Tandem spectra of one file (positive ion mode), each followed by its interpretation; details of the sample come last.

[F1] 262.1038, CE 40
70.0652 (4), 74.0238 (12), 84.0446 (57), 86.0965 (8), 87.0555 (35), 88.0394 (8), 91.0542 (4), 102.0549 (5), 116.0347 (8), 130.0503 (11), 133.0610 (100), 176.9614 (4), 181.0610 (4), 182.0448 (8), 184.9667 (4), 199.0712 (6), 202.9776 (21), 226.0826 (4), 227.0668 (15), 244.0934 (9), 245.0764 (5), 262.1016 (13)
Mass differences fit H2O + NH3 to 227.0668, C5H7NO3 to 133.0610. Assigned ions: 133.0610 C4H9N2O3+, 87.0555 C3H7N2O+, 84.0446 C4H6NO+. [M+H]+ of C9H15N3O6; best candidate, uncertain: gamma-Glutamylasparagine, NC(=O)CC(NC(=O)CCC(N)C(=O)O)C(=O)O. Estimated probability 0.69. Elutes at 602 s.
Chance of each structure for C9H15N3O6 [M+H]+: gamma-Glutamylasparagine, NC(=O)CC(NC(=O)CCC(N)C(=O)O)C(=O)O, p=69%; glu-asn, NC(=O)CC(NC(=O)C(N)CCC(=O)O)C(=O)O, p=3%; none of these, p=28%

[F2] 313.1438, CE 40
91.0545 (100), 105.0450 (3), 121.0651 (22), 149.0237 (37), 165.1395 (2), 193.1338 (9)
Assigned ions: 149.0237 C8H5O3+, 91.0545 C7H7+. [M+H]+ of C19H20O4; probably Benzyl butyl phthalate, CCCCOC(=O)c1ccccc1C(=O)OCc1ccccc1 or a near isomer. Likely class: Benzene and substituted derivatives. Estimated probability 0.84. Elutes at 603 s.
Chance of each structure for C19H20O4 [M+H]+: Benzyl butyl phthalate, CCCCOC(=O)c1ccccc1C(=O)OCc1ccccc1, p=84%; none of these, p=16%

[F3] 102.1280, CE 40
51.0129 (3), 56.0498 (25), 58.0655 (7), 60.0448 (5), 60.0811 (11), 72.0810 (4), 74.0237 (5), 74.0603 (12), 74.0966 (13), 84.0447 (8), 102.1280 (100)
Mass differences fit C2H4 to 74.0966, C3H6 to 60.0811. Peaks explained: 74.0966 C4H12N+, 60.0811 C3H10N+, 58.0655 C3H8N+. Composition C6H16N+; not identified further. The spectrum may be mixed. Elutes at 603 s.

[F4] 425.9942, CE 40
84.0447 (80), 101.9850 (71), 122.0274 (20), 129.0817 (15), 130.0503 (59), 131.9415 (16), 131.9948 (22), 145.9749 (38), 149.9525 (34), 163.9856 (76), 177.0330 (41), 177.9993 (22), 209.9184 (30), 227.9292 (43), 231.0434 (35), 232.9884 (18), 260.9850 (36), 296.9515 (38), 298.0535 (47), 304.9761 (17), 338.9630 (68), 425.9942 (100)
Reads as inorganic or metal-containing ion. Estimated probability 0.80. Elutes at 603 s.

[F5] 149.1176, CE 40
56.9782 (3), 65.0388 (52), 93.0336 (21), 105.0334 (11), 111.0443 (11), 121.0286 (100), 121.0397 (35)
Best ion formula, uncertain: C7H17O3+. The spectrum may be mixed. Elutes at 605 s.

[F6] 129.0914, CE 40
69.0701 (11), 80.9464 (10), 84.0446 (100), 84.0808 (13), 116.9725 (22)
By mass alone: 84.0808 C5H10N+, 84.0446 C4H6NO+, 69.0701 C5H9+. Often a marker: 84.0446 (glutamate or glutamine fragment); isomers are possible. Formula: undetermined. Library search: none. The spectrum may be mixed. Elutes at 605 s.

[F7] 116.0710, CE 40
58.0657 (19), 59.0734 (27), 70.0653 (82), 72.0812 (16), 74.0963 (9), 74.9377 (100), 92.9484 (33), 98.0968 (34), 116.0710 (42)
Mass differences fit CH2O2 to 70.0653. Assigned ions: 70.0653 C4H8N+, 58.0657 C3H8N+. Composition C5H10NO2+; not identified further. The spectrum may be mixed. Elutes at 606 s.

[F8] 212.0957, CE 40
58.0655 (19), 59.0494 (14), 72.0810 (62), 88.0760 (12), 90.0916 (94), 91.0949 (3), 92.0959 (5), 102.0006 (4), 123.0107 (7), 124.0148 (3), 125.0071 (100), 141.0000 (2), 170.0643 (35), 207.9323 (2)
Ion C7H18NO4S+, likely [M+H]+ of C7H17NO4S; structure open. Estimated probability 0.74. Elutes at 606 s.
Chance of each structure for C7H17NO4S [M+H]+: C[N+](C)(CCO)CCCS(=O)(=O)[O-], p=36%; CCN(CCO)CCCS(=O)(=O)O (in silico), p=4%; none of these, p=60%

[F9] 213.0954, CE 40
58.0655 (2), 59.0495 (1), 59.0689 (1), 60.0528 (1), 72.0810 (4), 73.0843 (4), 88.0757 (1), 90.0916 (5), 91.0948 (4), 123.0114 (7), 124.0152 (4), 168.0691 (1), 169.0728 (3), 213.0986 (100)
By mass alone: 90.0916 C4H12NO+, 88.0757 C4H10NO+, 59.0495 C3H7O+, 58.0655 C3H8N+. Formula: undetermined. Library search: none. The spectrum may be mixed. Elutes at 606 s.

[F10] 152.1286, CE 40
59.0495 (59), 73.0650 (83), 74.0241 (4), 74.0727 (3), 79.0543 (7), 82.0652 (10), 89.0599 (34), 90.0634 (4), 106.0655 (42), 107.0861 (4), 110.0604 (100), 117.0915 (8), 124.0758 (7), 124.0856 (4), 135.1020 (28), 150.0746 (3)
Mass differences fit NH3 to 135.1020. Fragments: 73.0650 C4H9O+, 59.0495 C3H7O+. Composition C6H18NO3+; not identified further. Likely class: Organooxygen compounds. Estimated probability 1.00. Elutes at 607 s.

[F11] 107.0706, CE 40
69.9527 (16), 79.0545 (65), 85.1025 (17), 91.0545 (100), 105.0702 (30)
Ion C4H11O3+, likely [M+H]+ of C4H10O3; structure open. Elutes at 607 s.

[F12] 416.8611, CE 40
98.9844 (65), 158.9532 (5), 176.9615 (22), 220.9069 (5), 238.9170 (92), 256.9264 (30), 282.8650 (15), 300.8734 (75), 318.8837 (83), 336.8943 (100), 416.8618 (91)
Reads as inorganic or metal-containing ion. Estimated probability 0.80. Elutes at 607 s.

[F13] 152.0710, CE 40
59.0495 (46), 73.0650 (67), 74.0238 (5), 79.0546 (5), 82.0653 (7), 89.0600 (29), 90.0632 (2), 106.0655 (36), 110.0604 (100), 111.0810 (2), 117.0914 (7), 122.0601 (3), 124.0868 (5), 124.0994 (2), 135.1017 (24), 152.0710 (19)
Mass differences fit C2H2O to 110.0604, CH2O2 to 106.0655. Assigned ions: 110.0604 C6H8NO+, 106.0655 C7H8N+, 82.0653 C5H8N+, 79.0546 C6H7+, 74.0238 C2H4NO2+, 59.0495 C3H7O+. Ion C8H10NO2+, likely [M+H]+ of C8H9NO2; structure open. Estimated probability 0.72. The spectrum may be mixed. Elutes at 608 s.
Chance of each structure for C8H9NO2 [M+H]+: N-[hydroxy(phenyl)methyl]formamide, O=CNC(O)c1ccccc1, p=9%; Mandelamide, NC(=O)C(O)c1ccccc1, p=5%; none of these, p=86%

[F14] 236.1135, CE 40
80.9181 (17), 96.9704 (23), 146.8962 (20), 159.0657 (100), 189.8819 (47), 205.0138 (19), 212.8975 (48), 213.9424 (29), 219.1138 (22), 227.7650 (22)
[M+NH4]+ of C9H14O6; best candidate, uncertain: triacetin, CC(=O)OCC(COC(C)=O)OC(C)=O. Much of the strong signal is not assigned to this ion. Elutes at 608 s.

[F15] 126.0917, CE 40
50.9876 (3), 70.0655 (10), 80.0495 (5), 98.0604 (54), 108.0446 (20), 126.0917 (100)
Mass differences fit C2H4 to 98.0604. Fragment formulas: 98.0604 C5H8NO+, 80.0495 C5H6N+, 70.0655 C4H8N+. Best ion formula, uncertain: C7H12NO+. Estimated probability 0.90. The spectrum may be mixed. Elutes at 609 s.
Chance of each structure for C7H13NO2 [M+H-H2O]+: 1-(3-hydroxypropyl)pyrrolidin-2-one, O=C1CCCN1CCCO, p=46%; none of these, p=54%

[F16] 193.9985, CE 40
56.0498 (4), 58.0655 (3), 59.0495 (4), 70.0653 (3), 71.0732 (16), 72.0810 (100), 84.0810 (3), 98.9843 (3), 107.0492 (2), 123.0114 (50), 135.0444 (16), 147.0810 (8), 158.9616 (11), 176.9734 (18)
Ion CH10NO6P2+, likely [M+NH4]+ of CH6O6P2; structure open. The spectrum may be mixed. Elutes at 610 s.

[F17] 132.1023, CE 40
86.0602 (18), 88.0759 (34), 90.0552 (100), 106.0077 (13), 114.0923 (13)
Mass differences fit C3H6 to 90.0552. Main product ions: 90.0552 C3H8NO2+, 88.0759 C4H10NO+, 86.0602 C4H8NO+. Ion C6H14NO2+, likely [M+H]+ of C6H13NO2; structure open. Likely class: Carboxylic acids and derivatives. Estimated probability 0.86. The spectrum may be mixed. Elutes at 610 s.

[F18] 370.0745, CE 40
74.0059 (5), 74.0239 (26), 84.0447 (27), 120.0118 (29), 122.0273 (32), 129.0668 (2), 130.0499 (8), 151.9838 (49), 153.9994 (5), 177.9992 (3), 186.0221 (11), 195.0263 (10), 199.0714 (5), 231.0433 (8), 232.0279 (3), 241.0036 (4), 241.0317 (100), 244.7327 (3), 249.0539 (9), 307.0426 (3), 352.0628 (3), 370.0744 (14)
Mass differences fit C5H7NO3 to 241.0317. Fragment formulas: 241.0317 C6H13N2O4S2+, 186.0221 C7H8NO3S+, 122.0273 C3H8NO2S+, 120.0118 C3H6NO2S+, 84.0447 C4H6NO+, 74.0239 C2H4NO2+. [M+H]+ of C11H19N3O7S2; best candidate, uncertain: NC(CCC(=O)NC(CSSCC(N)C(=O)O)C(=O)O)C(=O)O. Likely class: Carboxylic acids and derivatives. Estimated probability 0.62. Elutes at 610 s.
Chance of each structure for C11H19N3O7S2 [M+H]+: NC(CCC(=O)NC(CSSCC(N)C(=O)O)C(=O)O)C(=O)O, p=62%; none of these, p=38%

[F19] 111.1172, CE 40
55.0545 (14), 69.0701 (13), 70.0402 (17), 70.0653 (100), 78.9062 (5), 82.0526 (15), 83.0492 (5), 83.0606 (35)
By mass alone: 69.0701 C5H9+, 55.0545 C4H7+. Formula: undetermined. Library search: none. The spectrum may be mixed. Elutes at 610 s.

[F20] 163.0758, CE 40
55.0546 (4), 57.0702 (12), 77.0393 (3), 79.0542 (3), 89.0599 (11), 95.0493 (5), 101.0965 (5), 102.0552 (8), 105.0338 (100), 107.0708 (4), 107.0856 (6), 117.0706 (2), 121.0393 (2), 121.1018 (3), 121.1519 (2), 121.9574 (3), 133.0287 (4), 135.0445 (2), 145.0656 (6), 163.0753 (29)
Fragment formulas: 145.0656 C10H9O+, 107.0856 C8H11+, 105.0338 C7H5O+. [M+H]+ of C10H10O2; best candidate, uncertain: Allyl benzoate, C=CCOC(=O)c1ccccc1. Likely class: Benzene and substituted derivatives. Estimated probability 0.53. The spectrum may be mixed. Elutes at 611 s.
Chance of each structure for C10H10O2 [M+H]+: Allyl benzoate, C=CCOC(=O)c1ccccc1, p=53%; Benzoylacetone, CC(=O)CC(=O)c1ccccc1, p=20%; cyclopropyl benzoate, O=C(OC1CC1)c1ccccc1, p=5%; none of these, p=22%

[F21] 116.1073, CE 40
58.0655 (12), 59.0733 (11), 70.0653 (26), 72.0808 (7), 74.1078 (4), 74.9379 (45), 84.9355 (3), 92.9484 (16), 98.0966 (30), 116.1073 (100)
Mass differences fit H2O to 98.0966, C2H6O to 70.0653. Assigned ions: 98.0966 C6H12N+, 72.0808 C4H10N+, 70.0653 C4H8N+, 58.0655 C3H8N+. Composition C6H14NO+; not identified further. Estimated probability 0.99. The spectrum may be mixed. Elutes at 611 s.

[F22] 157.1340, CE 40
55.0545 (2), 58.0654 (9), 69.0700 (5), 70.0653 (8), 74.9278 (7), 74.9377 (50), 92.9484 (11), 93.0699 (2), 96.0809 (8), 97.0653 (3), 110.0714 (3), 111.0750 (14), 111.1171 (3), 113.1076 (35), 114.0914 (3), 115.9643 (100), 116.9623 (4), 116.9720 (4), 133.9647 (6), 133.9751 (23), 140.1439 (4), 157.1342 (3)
Main product ions: 113.1076 C6H13N2+, 96.0809 C6H10N+, 70.0653 C4H8N+, 58.0654 C3H8N+. Ion C8H17N2O+, likely [M+H]+ of C8H16N2O; structure open. Much of the strong signal is not assigned to this ion. The spectrum may be mixed. Elutes at 611 s.

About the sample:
Acquired on: Thermo Q Exactive HF-X Orbitrap
Preparation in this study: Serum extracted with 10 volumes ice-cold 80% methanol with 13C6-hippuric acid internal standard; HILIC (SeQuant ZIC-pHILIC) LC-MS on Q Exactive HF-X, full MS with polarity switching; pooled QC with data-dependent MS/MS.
Sample metadata: run type: pooled QC; method: positive ion data-dependent MS/MS; material: Blood (serum); chromatography: HILIC; SeQuant ZIC- pHILIC (150 x 2.1mm,5um)
Data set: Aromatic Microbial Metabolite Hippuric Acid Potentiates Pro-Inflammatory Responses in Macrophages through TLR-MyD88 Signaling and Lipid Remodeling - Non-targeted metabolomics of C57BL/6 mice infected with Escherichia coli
